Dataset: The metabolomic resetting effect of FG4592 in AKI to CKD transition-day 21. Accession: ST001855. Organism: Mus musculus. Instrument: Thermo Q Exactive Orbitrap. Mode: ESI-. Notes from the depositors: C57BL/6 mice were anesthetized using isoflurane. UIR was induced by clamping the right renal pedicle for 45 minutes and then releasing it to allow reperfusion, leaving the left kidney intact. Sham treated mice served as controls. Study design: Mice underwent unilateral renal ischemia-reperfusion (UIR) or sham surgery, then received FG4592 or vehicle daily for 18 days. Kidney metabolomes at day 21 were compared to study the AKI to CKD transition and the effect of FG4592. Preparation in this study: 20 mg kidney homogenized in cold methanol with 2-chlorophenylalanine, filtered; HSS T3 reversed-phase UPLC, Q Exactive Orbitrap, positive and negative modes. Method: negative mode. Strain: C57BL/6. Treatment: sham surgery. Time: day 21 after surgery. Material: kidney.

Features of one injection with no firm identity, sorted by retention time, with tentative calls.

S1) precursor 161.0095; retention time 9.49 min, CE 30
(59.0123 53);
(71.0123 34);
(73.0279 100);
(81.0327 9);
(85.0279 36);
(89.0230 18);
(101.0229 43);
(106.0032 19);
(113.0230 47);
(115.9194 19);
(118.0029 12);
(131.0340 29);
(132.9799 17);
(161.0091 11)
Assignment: Candidate ion formulas, none certain: C5H5O6- (61% of fragment height). Under C5H5O6-: main product ions: 89.0230 C3H5O3-, 73.0279 C3H5O2-, 71.0123 C3H3O2-, 59.0123 C2H3O2-. The spectrum may be mixed.

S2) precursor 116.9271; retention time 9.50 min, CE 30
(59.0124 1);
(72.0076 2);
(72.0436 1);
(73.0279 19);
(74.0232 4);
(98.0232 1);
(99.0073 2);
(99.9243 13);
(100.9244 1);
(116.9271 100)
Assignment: Unassigned.

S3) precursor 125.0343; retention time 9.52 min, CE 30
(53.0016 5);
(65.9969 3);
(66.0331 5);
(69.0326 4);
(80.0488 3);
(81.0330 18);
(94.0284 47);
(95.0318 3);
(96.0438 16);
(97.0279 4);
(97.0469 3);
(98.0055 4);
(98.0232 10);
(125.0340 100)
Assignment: Likely formula C5H6N2O2 ([M-H]-, ion C5H5N2O2-).

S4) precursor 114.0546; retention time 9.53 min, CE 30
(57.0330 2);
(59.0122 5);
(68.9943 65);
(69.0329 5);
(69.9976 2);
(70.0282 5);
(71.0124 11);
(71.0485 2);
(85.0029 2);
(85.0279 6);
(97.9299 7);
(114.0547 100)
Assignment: Likely formula C5H9NO2 ([M-H]-, ion C5H8NO2-).

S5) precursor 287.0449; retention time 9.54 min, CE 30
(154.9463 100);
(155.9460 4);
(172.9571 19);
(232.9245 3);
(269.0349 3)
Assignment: Reads as inorganic or metal-containing ion. Estimated probability 0.80.

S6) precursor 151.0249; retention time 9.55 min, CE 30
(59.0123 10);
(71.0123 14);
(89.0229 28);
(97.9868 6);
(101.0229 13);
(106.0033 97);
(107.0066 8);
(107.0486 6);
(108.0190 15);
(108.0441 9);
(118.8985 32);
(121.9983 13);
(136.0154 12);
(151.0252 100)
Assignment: Losses from the precursor: CH3NO to 106.0033. Small ions: 89.0229 C3H5O3-, 71.0123 C3H3O2-, 59.0123 C2H3O2-. The spectrum may be mixed.

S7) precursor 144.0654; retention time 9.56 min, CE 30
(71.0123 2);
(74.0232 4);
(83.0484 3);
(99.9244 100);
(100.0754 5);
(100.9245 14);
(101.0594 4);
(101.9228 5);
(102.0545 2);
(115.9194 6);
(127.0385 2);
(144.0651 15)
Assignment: Composition C6H10NO3-; not identified further. Some main peaks are unassigned, so the spectrum may be mixed. The spectrum may be mixed.

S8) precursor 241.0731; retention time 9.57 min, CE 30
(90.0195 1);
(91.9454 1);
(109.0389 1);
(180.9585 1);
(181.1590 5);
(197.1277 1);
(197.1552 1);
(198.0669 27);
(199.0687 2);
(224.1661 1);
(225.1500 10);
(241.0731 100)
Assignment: Best ion formula, uncertain: C12H9N4O2-. Estimated probability 0.64.
Peaks: 109.0389 C5H5N2O-; 198.0669 C11H8N3O-; 241.0731 precursor

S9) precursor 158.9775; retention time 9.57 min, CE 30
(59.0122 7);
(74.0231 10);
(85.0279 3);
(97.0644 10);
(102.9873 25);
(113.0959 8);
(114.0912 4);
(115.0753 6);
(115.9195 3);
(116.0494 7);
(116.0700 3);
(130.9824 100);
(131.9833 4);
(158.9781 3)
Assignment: Losses from the precursor: CO to 130.9824. The spectrum may be mixed.

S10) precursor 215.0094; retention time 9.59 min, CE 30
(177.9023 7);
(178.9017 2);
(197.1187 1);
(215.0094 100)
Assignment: Reads as inorganic or metal-containing ion. Estimated probability 0.80.

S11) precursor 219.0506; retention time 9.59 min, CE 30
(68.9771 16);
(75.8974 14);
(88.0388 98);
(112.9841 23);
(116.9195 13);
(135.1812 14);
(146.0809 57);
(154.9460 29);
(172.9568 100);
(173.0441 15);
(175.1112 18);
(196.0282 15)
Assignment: Losses from the precursor: CH2O2 to 173.0441. Small ions: 88.0388 C3H6NO2-.

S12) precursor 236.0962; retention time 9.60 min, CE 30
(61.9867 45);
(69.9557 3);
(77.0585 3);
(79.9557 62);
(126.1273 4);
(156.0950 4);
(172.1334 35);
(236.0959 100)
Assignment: Candidate ion formulas, none certain: C9H18NO4S- (94% of fragment height). Under C9H18NO4S-: fragment formulas: 172.1334 C9H18NO2-, 126.1273 C8H16N-, 77.0585 C3H9O2-.

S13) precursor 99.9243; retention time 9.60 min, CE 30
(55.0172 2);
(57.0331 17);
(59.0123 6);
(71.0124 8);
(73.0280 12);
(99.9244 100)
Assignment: Not annotated.

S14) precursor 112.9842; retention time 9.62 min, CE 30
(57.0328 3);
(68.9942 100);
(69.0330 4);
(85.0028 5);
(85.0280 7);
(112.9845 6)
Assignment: [M-H]- of C2HF3O2, probably Trifluoroacetic acid, O=C(O)C(F)(F)F. Class: Carboxylic acids and derivatives. Estimated probability 0.81.
Ranked candidates for C2HF3O2 [M-H]-: Trifluoroacetic acid, O=C(O)C(F)(F)F 0.81; other 0.19
Peaks: 68.9942 CF3-; 112.9845 precursor

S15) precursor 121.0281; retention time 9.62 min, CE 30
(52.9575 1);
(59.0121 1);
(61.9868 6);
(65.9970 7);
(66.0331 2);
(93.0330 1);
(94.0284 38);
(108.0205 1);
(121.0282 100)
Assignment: Best ion formula, uncertain: C7H5O2-.

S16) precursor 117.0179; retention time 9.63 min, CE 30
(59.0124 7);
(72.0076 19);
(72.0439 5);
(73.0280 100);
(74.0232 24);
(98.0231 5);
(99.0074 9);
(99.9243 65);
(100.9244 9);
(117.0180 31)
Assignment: Losses from the precursor: CO2 to 73.0280. Small ions: 73.0280 C3H5O2-, 72.0076 C2H2NO2-, 59.0124 C2H3O2-. The spectrum may be mixed.

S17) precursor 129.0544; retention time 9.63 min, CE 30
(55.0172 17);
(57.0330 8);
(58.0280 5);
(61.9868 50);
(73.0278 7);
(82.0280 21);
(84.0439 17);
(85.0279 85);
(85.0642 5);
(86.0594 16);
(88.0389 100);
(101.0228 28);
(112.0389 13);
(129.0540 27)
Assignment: Small ions: 88.0389 C3H6NO2-, 73.0278 C3H5O2-, 58.0280 C2H4NO-, 57.0330 C3H5O-, 55.0172 C3H3O-. The spectrum may be mixed.

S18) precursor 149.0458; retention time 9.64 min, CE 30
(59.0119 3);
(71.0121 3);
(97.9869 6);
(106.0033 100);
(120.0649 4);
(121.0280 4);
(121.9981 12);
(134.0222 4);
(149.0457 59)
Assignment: Best ion formula, uncertain: C6H5N4O-. Estimated probability 0.64.
Peaks: 106.0033 C4N3O-; 149.0457 precursor

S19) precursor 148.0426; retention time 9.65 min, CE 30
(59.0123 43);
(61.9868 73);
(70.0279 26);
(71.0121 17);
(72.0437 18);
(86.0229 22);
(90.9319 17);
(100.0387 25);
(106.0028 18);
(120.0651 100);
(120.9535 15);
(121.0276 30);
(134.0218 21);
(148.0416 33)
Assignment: Losses from the precursor: CH4S to 100.0387. Small ions: 86.0229 C3H4NO2-, 72.0437 C3H6NO-, 71.0121 C3H3O2-, 70.0279 C3H4NO-, 59.0123 C2H3O2-.

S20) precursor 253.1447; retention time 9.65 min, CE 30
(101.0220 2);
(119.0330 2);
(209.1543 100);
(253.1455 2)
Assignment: Best ion formula, uncertain: C14H21O4-. Estimated probability 0.51.
Ranked candidates for C14H22O4 [M-H]-: C=C1C(=O)OC(CCCCCCCC)C1C(=O)O 0.34; other 0.66
Peaks: 209.1543 C13H21O2-

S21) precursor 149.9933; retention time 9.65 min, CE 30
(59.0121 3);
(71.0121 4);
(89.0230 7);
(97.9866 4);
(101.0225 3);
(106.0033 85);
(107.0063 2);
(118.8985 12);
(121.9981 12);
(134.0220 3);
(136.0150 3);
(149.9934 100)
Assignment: Likely formula C5HN3O3 ([M-H]-, ion C5N3O3-). Estimated probability 0.86.
Ranked candidates for C5HN3O3 [M-H]-: [1,3]oxazolo[5,4-d]pyrimidine-2,5-dione, O=C1N=CC2=NC(=O)OC2=N1 0.06; [1,2]oxazolo[3,4-d]pyridazine-3,7-dione, O=C1N=NC=C2C(=O)ON=C12 0.05; other 0.89
Peaks: 106.0033 C4N3O-; 121.9981 C4N3O2-; 149.9934 precursor

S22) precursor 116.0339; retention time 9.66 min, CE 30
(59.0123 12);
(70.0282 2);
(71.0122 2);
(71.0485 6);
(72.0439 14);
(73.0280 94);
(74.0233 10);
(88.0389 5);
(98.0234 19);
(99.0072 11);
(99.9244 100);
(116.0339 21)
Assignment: Losses from the precursor: HNCO to 73.0280. Small ions: 74.0233 C2H4NO2-, 73.0280 C3H5O2-, 72.0439 C3H6NO-, 59.0123 C2H3O2-. The spectrum may be mixed.

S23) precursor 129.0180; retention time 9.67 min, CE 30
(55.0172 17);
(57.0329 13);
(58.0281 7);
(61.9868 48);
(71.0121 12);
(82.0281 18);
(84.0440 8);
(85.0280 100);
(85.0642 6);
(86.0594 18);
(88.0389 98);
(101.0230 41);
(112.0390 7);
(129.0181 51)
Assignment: Best ion formula, uncertain: C5H5O4-. May be an in-source fragment. Estimated probability 0.86. The spectrum may be mixed.
Peaks: 55.0172 C3H3O-; 57.0329 C3H5O-; 71.0121 C3H3O2-; 85.0280 C4H5O2-; 101.0230 C4H5O3-; 129.0181 precursor

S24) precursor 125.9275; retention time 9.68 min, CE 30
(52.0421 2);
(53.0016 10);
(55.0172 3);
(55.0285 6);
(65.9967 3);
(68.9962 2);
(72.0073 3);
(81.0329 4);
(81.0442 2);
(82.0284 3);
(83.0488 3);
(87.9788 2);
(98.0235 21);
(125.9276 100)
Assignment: No annotation. The spectrum may be mixed.

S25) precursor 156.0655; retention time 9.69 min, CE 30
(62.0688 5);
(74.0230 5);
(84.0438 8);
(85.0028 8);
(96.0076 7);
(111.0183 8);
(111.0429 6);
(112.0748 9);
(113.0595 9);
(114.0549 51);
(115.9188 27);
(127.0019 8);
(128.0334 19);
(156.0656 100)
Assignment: Best ion formula, uncertain: C7H10NO3-. Estimated probability 0.64.
Peaks: 74.0230 C2H4NO2-; 84.0438 C4H6NO-; 96.0076 C4H2NO2-; 111.0429 C6H7O2-; 112.0748 C6H10NO-; 113.0595 C6H9O2-; 114.0549 C5H8NO2-; 128.0334 C5H6NO3-; 156.0656 precursor

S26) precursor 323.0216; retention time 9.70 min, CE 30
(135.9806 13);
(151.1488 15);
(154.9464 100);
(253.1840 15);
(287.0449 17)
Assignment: Losses from the precursor: HCl to 287.0449.

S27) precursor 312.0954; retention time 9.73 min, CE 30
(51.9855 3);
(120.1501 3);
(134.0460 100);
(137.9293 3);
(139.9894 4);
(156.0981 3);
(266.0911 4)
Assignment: Best ion formula, uncertain: C11H14N5O6-. Estimated probability 0.53.

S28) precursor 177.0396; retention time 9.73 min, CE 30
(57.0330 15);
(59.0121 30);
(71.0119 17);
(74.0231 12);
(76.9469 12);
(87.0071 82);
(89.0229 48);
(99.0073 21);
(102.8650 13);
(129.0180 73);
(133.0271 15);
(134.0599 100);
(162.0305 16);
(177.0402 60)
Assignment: Composition C6H9O6-; not identified further. Estimated probability 1.00.
Peaks: 57.0330 C3H5O-; 59.0121 C2H3O2-; 71.0119 C3H3O2-; 87.0071 C3H3O3-; 89.0229 C3H5O3-; 99.0073 C4H3O3-; 129.0180 C5H5O4-; 177.0402 precursor

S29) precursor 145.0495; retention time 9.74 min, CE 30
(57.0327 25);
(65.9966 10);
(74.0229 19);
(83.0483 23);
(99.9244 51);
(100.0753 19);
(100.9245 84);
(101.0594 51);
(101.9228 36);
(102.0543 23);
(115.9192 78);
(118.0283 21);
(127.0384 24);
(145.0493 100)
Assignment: Losses from the precursor: H2O to 127.0384, CO2 to 101.0594. Small ions: 57.0327 C3H5O-.
